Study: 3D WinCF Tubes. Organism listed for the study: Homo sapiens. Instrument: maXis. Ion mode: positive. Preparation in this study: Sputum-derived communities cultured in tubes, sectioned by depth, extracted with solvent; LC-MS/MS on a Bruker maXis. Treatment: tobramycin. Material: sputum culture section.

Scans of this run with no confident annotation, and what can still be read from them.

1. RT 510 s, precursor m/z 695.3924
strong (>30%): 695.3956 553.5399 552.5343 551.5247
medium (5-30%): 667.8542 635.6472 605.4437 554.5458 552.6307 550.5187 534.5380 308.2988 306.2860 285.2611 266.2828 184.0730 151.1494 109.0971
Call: Ion formula probably C39H60KO8+. This ion alone may not settle the call. Much of the strong signal is not assigned to this ion.

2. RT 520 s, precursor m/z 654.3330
strong (>30%): 638.3099 637.3045 [C33H51O8P2+ (NH3 lost)] 582.2448 581.2441 [C29H43O8P2+ (C4H11N lost)] 525.1823 [C25H35O8P2+]
medium (5-30%): 652.5114 643.1364 640.3198 [C32H52NO8P2+ (CH2 lost)] 639.3115 638.4115 587.5585 583.2522 [C29H45O8P2+ (C4H9N lost)] 393.0840 [C15H23O8P2+] 351.1909 337.9757 337.0228 226.0251 181.0929
Call: Ion formula probably C33H54NO8P2+. This spectrum alone may not be enough to confirm it. Estimated probability 0.66.
Ranked candidates for C33H50O8P2 [M+NH4]+: CC(C)(C)c1ccc(OP2(=O)OCC3(CO2)COP(=O)(Oc2ccc(C(C)(C)C)cc2C(C)(C)C)OC3)c(C(C)(C)C)c1, p=34%; none of these, p=66%

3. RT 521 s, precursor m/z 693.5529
strong (>30%): 552.5344 [C35H70NO3+] 551.5173 550.5206 [C35H68NO3+] 184.0729
medium (5-30%): 630.4275 554.5425 553.5376 549.4944 535.5629 529.3157 427.2734 365.2020 327.3133 326.3019 [C20H40NO2+] 309.3045 308.2929 [C20H38NO+] 267.2334 93.0704 [C7H9+]
Call: Ion formula C37H78N2O7P+; adduct and structure open. Likely class: Organic phosphoric acids and derivatives. A better scan would help confirm this. Estimated probability 0.93.

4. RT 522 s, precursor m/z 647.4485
strong (>30%): 335.2207
medium (5-30%): 509.4582 [C32H61O4+] 336.2224 264.2726
weak (<5%): 644.5464 624.1423 412.3146 375.2957 335.2737 [C25H35+] 327.1371 223.1411 184.0884 162.0736 140.0832 124.0823 123.1194 121.0978 97.1003 [C7H13+]
Call: Ion formula probably C36H64NaO8+. Estimated probability 0.60.

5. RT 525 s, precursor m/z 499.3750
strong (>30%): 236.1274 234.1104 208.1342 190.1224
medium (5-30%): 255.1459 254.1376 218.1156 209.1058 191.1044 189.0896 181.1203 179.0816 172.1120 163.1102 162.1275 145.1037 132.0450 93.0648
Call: Low-mass fragments fit 172.1120 C12H14N+, 162.1275 C11H16N+. Candidate ion formulas, none certain: C27H51N2O6+, score 0.16.

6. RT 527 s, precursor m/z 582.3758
strong (>30%): 397.3694 [C25H49O3+]
medium (5-30%): 411.3633 410.3623 [C25H48NO3+] 398.3708 326.2133 323.3314 [C22H43O+] 308.1999 305.3231 264.2651 264.2393 262.1384 251.1633 [C15H23O3+] 234.1444 173.0175 155.0088 [C3H8O5P+] 151.1197 107.0489 [C7H7O+] 98.9818
Call: A weak lead: LPS 22:0, C28H56NO9P, [M+H]+. Estimated probability 0.58.

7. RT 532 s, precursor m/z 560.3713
strong (>30%): 517.3292 [C25H51NaO7P+ (C2H5N lost)]
medium (5-30%): 560.3629 [C27H56NNaO7P+ precursor] 518.3969 499.3757 451.3911 [C25H56O4P+] 437.3557 [C25H50NaO4+] 398.3663 396.6638 324.3388 316.1289 [C12H24NNaO5P+] 310.3136 307.1527 283.2802 249.1704 226.0609 181.1143 173.1122 54.9440
Call: A weak lead: LPE 22:0, C27H56NO7P, [M+Na]+. A better scan would help confirm this. Estimated probability 0.58.

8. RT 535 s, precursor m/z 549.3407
strong (>30%): 549.3416 [C29H50NaO8+ precursor] 377.1923 [C19H30NaO6+]
medium (5-30%): 547.3834 546.3729 491.3267 490.3252 489.3181 [C27H46NaO6+ (C2H4O2 lost)] 438.2178 437.2141 [C21H34NaO8+] 434.2471 378.2001 325.0911 [C13H18NaO8+] 265.0649 225.0742 207.0652 [C11H11O4+] 189.0579 179.0674 [C8H12NaO3+] 161.0576 [C8H10NaO2+]
Call: Ion C29H50NaO8+, likely [M+Na]+ of C29H50O8; structure open. Likely class: Carboxylic acids and derivatives. A better scan would help confirm this. Estimated probability 0.88.

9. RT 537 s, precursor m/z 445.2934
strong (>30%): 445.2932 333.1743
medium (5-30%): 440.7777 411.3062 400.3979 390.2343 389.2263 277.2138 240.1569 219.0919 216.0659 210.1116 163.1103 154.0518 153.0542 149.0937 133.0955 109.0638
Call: Ion formula probably C25H42NaO5+. This ion alone may not settle the call.

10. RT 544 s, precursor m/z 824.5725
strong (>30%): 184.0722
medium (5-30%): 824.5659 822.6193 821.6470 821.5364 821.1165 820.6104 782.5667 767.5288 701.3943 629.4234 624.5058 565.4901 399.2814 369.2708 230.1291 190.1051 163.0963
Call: Ion formula probably C46H83NO9P+. A better scan would help confirm this.

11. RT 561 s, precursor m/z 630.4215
strong (>30%): 269.1027 [C13H17O6+] 251.0902 [C13H15O5+] 233.0826
medium (5-30%): 573.3974 [C31H57O9+ (C2H3NO lost)] 572.4047 381.2265 [C21H33O6+] 325.1658 308.1528 307.1565 279.1618 270.1062 262.1497 253.1027 235.0919 211.0930 209.0781 205.0896 147.0787 [C10H11O+]
Call: Ion formula probably C33H60NO10+. A better scan would help confirm this. Estimated probability 0.75.

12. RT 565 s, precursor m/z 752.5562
strong (>30%): 184.0724
medium (5-30%): 743.5221 697.4800 696.4554 695.4559 694.5098 [C40H73NO6P+ (C3H6O lost)] 612.5582 611.5388 [C41H71O3+] 591.4957 573.4799 570.5168 549.4872 [C35H65O4+] 363.2878 [C23H39O3+] 362.2738 361.2742 [C23H37O3+] 199.1502 185.0718 147.0783
Call: Ion formula probably C43H79NO7P+. Likely class: Glycerophospholipids. Estimated probability 0.65.

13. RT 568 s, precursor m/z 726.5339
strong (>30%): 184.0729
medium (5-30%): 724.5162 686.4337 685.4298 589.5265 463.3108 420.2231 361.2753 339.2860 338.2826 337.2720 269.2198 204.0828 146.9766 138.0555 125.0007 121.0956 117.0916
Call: Low-mass fragments fit 138.0555 C7H8NO2+, 121.0956 C4H13N2O2+, 117.0916 C6H13O2+.

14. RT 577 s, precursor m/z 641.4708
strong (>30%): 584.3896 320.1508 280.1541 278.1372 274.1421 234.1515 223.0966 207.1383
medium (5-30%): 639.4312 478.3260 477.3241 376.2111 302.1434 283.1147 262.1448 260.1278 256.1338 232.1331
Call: No annotation.

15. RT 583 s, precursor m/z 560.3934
strong (>30%): 560.3932 [C31H55NNaO6+ precursor]
medium (5-30%): 558.3786 501.3797 500.3702 [C29H51NNaO4+ (C2H4O2 lost)] 449.2720 448.2705 388.2451 [C21H35NNaO4+] 305.1746 [C18H25O4+] 303.1562 276.1204 254.1371 239.0915 [C12H15O5+] 237.1314 236.1298 208.1337 [C12H18NO2+] 197.0805 [C10H13O4+] 179.0706 [C10H11O3+] 151.0769
Call: Ion C31H55NNaO6+, likely [M+Na]+ of C31H55NO6; structure open. A better scan would help confirm this. Estimated probability 0.77.
